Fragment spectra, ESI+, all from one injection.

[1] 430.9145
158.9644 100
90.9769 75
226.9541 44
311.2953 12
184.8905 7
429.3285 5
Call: Reads as salt cluster ion (C6H6O12Na7+). Estimated probability 0.84. Retention 9.9 min.

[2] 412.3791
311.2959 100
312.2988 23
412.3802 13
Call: Best ion formula, uncertain: C25H50NO3+. Estimated probability 0.74. Retention 7.8 min.
Possible structures for C25H50NO3 [M]+ (probability): 2-(4-methylmorpholin-4-ium-4-yl)ethyl octadecanoate, CCCCCCCCCCCCCCCCCC(=O)OCC[N+]1(C)CCOCC1, p=0.24; not listed, p=0.76

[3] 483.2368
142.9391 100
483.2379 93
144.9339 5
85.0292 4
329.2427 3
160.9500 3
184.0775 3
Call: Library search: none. Ranked ion formulas (unconfirmed): C22H44O5PS2+ 0.39. Retention 8.2 min.

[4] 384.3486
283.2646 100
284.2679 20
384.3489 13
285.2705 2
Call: Best ion formula, uncertain: C23H46NO3+. Estimated probability 0.85. Retention 7.1 min.

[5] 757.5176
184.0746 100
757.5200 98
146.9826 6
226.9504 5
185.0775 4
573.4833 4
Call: A weak lead: PS O-34:5, C40H70NO9P, [M+NH4]+. This scan alone may not settle the call. Estimated probability 0.55. Retention 9.3 min.

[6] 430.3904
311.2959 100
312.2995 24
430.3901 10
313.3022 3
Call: Tentatively bis(2-hydroxyethyl)-methyl-(2-octadecanoyloxyethyl)azanium, CCCCCCCCCCCCCCCCCC(=O)OCC[N+](C)(CCO)CCO or a related isomer (C25H52NO4, [M]+). Estimated probability 0.62. Retention 7.4 min.
Possible structures (probability): bis(2-hydroxyethyl)-methyl-(2-octadecanoyloxyethyl)azanium, CCCCCCCCCCCCCCCCCC(=O)OCC[N+](C)(CCO)CCO as [M]+, p=0.62; 2-(2-prop-2-enoxyethoxy)ethyl octadecanoate, C=CCOCCOCCOC(=O)CCCCCCCCCCCCCCCCC as [M+NH4]+, p=0.04; 2-[2-[2-(methylamino)ethoxy]ethoxy]ethyl octadecanoate, CCCCCCCCCCCCCCCCCC(=O)OCCOCCOCCNC as [M+H]+, p=0.03; not listed, p=0.31

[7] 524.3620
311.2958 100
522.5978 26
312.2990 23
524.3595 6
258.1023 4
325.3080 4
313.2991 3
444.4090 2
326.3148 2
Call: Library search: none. Ranked ion formulas (unconfirmed): C26H54NO7S+ 0.09. Retention 7.9 min.

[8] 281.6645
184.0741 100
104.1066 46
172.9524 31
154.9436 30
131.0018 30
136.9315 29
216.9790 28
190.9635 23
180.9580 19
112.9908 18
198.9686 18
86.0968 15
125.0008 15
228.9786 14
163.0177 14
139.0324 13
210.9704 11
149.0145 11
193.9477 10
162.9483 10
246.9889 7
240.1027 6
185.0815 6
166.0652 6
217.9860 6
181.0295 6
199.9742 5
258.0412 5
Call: Likely inorganic or metal-containing ion. This scan alone may not settle the call. Estimated probability 0.75. Retention 7.0 min.

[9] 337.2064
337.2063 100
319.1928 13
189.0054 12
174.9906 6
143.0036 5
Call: Best ion formula, uncertain: C19H30ClN2O+. This scan alone may not settle the call. Retention 8.0 min.

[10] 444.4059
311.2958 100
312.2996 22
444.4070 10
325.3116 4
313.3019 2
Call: Peaks explained: 325.3116 C21H41O2+, 311.2958 C20H39O2+. Best ion formula, uncertain: C26H54NO4+. Estimated probability 0.68. Retention 7.8 min.
Possible structures for C26H54NO4 [M]+ (probability): CCCCCCCCCCCCCCCCCC(=O)OCC[N+](C)(C)CCOCCO (in silico), p=0.11; not listed, p=0.89

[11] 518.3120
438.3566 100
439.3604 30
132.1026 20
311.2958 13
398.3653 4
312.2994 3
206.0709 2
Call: Main product ions: 438.3566 C24H49NNaO4+, 311.2958 C20H39O2+, 132.1026 C6H14NO2+. Likely formula C24H49NO7S ([M+Na]+, ion C24H49NNaO7S+). Estimated probability 0.89. Retention 7.5 min.
Possible structures for C24H49NO7S [M+Na]+ (probability): CCCCCCCCCCCCCCCCCC(=O)OCCN(CCO)CCOS(=O)(=O)O (in silico), p=0.21; not listed, p=0.79

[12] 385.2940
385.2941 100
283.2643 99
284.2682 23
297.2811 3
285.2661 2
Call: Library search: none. Ranked ion formulas (unconfirmed): C22H41O5+ 0.24. Retention 7.2 min.

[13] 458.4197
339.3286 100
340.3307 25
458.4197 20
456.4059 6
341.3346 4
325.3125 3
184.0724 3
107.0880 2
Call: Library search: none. Ranked ion formulas (unconfirmed): C27H56NO4+ 0.38. Retention 8.1 min.

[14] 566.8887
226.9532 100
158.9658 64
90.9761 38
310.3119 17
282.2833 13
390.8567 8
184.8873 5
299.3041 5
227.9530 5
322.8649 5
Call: Likely inorganic or metal-containing ion. Estimated probability 0.80. Retention 9.6 min.

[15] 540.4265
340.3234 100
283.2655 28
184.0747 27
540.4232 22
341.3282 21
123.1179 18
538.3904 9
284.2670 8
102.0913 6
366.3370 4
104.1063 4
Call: Likely formula C31H57NO6 ([M+H]+, ion C31H58NO6+). Likely class: Fatty Acyls. This scan alone may not settle the call. Estimated probability 0.75. Retention 7.3 min.
Possible structures for C31H57NO6 [M+H]+ (probability): CCCCCCCCCCCCCCCC(=O)OCCN1C(C)(C)CC(OC(=O)CCC(=O)O)CC1(C)C (in silico), p=0.18; not listed, p=0.82

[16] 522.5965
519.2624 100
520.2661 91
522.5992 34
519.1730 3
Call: Best ion formula, uncertain: C36H76N+. This scan alone may not settle the call. Much of the strong signal is not assigned to this ion. Retention 8.3 min.

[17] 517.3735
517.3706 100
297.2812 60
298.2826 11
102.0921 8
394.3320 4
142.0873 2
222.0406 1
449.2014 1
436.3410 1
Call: Best ion formula, uncertain: C26H54NaO8+. Another ion of the same compound would help confirm this. Estimated probability 0.60. Retention 7.2 min.

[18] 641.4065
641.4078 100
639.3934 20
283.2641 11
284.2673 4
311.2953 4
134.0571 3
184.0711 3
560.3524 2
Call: Best ion formula, uncertain: C36H58NaO8+. This scan alone may not settle the call. Retention 8.3 min.

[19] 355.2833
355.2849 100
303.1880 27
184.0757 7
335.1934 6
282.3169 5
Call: Best ion formula, uncertain: C21H39O4+. This scan alone may not settle the call. Retention 7.6 min.

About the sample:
Organism: Mus musculus
Instrument: impact
Study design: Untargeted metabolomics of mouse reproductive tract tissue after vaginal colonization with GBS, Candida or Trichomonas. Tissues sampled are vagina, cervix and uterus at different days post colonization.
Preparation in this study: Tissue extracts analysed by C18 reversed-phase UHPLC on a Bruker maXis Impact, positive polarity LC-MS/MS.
Treatment: Trichomonas colonization
Method: C18 RP-UHPLC positive maXis Impact
Material: cervix
